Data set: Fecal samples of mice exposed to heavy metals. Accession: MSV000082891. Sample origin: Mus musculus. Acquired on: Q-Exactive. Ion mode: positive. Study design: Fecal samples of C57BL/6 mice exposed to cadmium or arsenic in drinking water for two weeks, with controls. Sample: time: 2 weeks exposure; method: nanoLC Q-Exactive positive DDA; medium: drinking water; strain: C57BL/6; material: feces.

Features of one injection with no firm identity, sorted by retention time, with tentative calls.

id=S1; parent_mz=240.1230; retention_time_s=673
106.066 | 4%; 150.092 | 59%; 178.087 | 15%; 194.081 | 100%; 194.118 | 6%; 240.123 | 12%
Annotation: Main product ions: 178.087 C10H12NO2+, 150.092 C9H12NO+. C12H18NO4+; most likely C12H17NO4 as [M+H]+. No structure assigned.

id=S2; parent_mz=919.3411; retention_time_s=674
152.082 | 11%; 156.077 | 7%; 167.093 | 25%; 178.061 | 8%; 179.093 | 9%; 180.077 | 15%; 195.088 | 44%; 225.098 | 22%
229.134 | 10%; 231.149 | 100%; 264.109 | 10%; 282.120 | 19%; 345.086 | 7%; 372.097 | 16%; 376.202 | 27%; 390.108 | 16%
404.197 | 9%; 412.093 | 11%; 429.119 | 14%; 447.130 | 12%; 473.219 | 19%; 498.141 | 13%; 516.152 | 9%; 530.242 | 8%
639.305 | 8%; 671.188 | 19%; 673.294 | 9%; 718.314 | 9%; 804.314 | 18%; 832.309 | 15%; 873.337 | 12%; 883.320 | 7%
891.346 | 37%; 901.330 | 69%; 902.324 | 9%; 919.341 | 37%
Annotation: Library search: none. No confident formula. Losses from the precursor: H2O to 901.330, CO to 891.346, CH2O2 to 873.337. Fragments with one fitting formula: 156.077 C6H10N3O2+, 152.082 C7H10N3O+.

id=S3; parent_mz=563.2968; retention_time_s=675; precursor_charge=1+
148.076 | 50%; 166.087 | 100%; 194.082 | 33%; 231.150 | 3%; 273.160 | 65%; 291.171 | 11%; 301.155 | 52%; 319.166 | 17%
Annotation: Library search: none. Formula candidates: C29H43N2O9+, score 0.34.

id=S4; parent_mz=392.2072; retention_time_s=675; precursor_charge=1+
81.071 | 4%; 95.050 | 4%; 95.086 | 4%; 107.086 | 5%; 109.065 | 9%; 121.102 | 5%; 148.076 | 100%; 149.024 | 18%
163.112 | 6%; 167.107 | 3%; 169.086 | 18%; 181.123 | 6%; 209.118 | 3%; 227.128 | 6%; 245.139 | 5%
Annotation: Main product ions: 169.086 C9H13O3+, 149.024 C8H5O3+, 148.076 C9H10NO+, 109.065 C7H9O+. Tentative composition C21H30NO6+. Confidence 0.59.

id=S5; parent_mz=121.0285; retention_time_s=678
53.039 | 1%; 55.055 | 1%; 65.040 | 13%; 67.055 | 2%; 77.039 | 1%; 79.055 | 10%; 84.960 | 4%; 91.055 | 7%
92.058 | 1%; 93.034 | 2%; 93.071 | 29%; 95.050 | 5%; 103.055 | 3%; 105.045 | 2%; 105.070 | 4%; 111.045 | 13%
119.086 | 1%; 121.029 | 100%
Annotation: Assigned ions: 93.034 C6H5O+, 65.040 C5H5+. The ion is C7H5O2+.

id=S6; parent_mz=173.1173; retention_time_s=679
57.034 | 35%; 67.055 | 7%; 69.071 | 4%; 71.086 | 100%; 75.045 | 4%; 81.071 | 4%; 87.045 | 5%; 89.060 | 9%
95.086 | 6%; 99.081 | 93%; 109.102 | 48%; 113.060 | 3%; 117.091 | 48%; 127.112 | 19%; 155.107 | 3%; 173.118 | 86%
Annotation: The ion is C9H17O3+. A better scan would help confirm this. Confidence 0.94.

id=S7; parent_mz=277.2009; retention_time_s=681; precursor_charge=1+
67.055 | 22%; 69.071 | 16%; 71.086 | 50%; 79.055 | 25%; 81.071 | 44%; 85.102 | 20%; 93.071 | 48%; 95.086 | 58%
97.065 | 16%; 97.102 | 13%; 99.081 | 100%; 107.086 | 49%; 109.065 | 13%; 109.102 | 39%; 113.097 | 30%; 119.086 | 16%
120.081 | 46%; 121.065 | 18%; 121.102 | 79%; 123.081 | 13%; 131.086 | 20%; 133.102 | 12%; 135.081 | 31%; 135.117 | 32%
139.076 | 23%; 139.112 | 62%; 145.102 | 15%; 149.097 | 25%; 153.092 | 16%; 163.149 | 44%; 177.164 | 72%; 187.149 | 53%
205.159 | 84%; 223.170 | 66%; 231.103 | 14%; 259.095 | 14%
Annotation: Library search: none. Formula candidates: C14H29O5+, score 0.78. If right, neutral C14H28O5, [M+H]+. Under C14H29O5+: fragment formulas: 205.159 C14H21O+, 99.081 C6H11O+. Losses from the precursor: 3 H2O to 223.170.

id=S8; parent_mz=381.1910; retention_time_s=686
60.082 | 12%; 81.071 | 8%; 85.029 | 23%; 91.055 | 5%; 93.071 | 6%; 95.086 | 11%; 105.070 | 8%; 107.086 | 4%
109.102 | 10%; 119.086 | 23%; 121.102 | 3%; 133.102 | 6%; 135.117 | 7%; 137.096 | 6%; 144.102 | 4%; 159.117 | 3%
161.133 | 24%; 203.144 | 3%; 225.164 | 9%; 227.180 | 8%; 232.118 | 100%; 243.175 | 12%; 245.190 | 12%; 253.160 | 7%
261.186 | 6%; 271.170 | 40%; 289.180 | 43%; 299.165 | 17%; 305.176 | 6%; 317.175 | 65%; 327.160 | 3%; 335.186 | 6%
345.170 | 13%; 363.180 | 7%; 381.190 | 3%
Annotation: Assigned ions: 317.175 C19H25O4+, 289.180 C18H25O3+, 271.170 C18H23O2+. C20H29O7+; most likely C20H28O7 as [M+H]+. No structure assigned. Confidence 0.79.

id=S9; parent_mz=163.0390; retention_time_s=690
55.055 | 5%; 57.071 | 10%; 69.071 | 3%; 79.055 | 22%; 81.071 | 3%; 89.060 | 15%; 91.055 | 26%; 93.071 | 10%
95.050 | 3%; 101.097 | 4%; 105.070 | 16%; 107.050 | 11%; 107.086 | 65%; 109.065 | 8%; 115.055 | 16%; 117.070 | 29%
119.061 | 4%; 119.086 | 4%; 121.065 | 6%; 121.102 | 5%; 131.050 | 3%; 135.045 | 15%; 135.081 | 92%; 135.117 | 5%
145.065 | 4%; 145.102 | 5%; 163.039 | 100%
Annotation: Fragments: 135.045 C8H7O2+, 91.055 C7H7+, 79.055 C6H7+. C9H7O3+; most likely C9H6O3 as [M+H]+. No structure assigned.

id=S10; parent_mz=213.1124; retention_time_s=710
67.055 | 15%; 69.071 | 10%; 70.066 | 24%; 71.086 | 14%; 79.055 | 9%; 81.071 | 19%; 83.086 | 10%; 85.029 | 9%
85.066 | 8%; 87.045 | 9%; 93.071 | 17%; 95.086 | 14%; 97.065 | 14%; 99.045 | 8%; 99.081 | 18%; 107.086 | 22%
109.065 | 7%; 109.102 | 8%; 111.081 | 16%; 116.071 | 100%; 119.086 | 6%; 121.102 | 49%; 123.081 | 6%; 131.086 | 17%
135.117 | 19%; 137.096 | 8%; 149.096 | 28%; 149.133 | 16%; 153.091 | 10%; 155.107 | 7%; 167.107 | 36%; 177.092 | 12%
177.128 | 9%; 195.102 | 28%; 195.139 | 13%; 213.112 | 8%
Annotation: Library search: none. No confident formula. Losses from the precursor: H2O to 195.102, CH2O2 to 167.107, CH2O2 + H2O to 149.096, C5H8O4 to 81.071. Fragments with one fitting formula: 121.102 C9H13+, 107.086 C8H11+, 70.066 C4H8N+.

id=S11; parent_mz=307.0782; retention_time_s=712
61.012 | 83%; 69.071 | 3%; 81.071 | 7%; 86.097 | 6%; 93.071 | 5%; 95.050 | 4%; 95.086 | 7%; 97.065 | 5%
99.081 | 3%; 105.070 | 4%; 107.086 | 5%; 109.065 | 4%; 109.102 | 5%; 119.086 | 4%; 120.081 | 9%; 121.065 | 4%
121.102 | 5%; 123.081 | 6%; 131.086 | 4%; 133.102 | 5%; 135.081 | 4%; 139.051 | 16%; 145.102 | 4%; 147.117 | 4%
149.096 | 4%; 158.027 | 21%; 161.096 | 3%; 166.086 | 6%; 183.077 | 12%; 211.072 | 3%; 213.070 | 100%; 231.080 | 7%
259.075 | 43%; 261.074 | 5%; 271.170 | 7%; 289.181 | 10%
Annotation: Fragment formulas: 259.075 C10H15N2O4S+, 213.070 C9H13N2O2S+, 61.012 C2H5S+. C11H19N2O4S2+; most likely C11H18N2O4S2 as [M+H]+. No structure assigned. Confidence 0.76.

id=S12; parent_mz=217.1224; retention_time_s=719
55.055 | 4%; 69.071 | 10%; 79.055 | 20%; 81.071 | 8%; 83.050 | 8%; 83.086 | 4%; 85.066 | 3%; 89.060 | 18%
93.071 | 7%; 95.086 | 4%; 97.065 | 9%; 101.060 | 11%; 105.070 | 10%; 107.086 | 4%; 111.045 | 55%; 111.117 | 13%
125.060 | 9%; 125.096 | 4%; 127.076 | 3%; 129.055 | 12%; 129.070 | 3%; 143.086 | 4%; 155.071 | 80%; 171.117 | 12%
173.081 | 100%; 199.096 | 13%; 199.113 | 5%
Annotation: Fragments: 171.117 C13H15+, 111.045 C6H7O2+, 105.070 C8H9+, 101.060 C5H9O2+, 79.055 C6H7+, 69.071 C5H9+. The ion is C14H17O2+.

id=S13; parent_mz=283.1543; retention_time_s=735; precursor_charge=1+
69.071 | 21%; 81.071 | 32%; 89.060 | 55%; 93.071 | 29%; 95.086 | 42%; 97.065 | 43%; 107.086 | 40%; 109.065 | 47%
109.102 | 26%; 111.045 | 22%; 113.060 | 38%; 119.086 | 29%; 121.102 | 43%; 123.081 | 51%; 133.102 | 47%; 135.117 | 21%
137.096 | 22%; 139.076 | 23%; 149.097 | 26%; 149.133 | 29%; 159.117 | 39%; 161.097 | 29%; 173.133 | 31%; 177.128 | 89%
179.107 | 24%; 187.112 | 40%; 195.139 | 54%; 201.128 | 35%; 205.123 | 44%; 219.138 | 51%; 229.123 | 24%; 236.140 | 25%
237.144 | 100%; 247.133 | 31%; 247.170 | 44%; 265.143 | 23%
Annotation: Assigned ions: 219.138 C14H19O2+, 195.139 C12H19O2+, 177.128 C12H17O+, 89.060 C4H9O2+. C15H23O5+; most likely C15H22O5 as [M+H]+. No structure assigned. Confidence 0.76.

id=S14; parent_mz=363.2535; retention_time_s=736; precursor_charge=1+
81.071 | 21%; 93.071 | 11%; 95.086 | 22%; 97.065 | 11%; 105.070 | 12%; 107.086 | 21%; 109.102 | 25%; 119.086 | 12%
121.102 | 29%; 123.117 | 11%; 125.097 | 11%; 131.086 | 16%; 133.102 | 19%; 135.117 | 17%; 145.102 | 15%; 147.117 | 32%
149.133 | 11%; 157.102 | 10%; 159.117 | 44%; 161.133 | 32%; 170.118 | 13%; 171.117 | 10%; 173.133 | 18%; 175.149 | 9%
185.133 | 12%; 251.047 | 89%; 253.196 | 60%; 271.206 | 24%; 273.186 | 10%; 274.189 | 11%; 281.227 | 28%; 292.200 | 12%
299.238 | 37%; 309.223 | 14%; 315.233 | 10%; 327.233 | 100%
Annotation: C22H35O4+; most likely C22H34O4 as [M+H]+. No structure assigned. Class: Steroids and steroid derivatives. Confidence 0.82.
Structure candidates, most likely first: Dinorhyocholic acid, CC(C(=O)O)C1CCC2C3C(O)C(O)C4CC(O)CCC4(C)C3CCC12C as [M+H-H2O]+: 0.12 | CC1C(=O)OC2CC3C4CCC5CC(O)C(O)CC5(C)C4CCC3(C)C21 as [M+H]+: 0.09 | CC(C(=O)O)C1CCC2C3CCC4CC(O)CCC4(C)C3C(=O)CC12C as [M+H]+: 0.08 | Dinoravicholic acid, CC(C(=O)O)C1C(O)CC2C3C(O)CC4CC(O)CCC4(C)C3CCC21C as [M+H-H2O]+: 0.07 | other: 0.64

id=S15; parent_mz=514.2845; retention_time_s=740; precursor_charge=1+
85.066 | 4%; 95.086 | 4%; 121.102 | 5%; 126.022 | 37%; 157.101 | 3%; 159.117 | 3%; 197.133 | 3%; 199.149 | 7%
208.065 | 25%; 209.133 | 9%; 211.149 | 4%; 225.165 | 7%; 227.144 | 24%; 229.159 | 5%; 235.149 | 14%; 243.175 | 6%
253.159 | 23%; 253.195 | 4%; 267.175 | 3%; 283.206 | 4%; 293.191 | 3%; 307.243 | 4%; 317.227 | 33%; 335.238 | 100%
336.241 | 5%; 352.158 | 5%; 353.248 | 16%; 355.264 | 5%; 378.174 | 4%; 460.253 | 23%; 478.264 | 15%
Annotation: Fragment formulas: 335.238 C24H31O+, 317.227 C24H29+, 253.159 C18H21O+, 227.144 C16H19O+, 208.065 C7H14NO4S+, 126.022 C2H8NO3S+. [M+H]+ of C26H43NO7S; best candidate, uncertain: 7-oxo-taurodeoxycholate, CC(CCC(=O)NCCS(=O)(=O)O)C1CCC2C3C(=O)CC4CC(O)CCC4(C)C3CC(O)C12C. Confidence 0.53.
Structure candidates for C26H43NO7S [M+H]+, most likely first: 7-oxo-taurodeoxycholate, CC(CCC(=O)NCCS(=O)(=O)O)C1CCC2C3C(=O)CC4CC(O)CCC4(C)C3CC(O)C12C: 0.53 | other: 0.47

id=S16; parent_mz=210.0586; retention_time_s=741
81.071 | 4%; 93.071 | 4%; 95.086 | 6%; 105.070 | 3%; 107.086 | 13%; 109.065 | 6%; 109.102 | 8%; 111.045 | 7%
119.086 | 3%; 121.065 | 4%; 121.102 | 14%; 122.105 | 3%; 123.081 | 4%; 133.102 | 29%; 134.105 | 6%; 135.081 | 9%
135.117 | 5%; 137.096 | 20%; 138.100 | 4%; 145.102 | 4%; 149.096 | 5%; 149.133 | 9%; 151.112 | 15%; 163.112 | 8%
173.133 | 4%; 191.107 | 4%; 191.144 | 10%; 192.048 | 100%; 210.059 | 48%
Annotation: Main product ions: 192.048 C10H10NOS+, 135.081 C9H11O+, 107.086 C8H11+. Tentative composition C10H12NO2S+. Confidence 0.63.
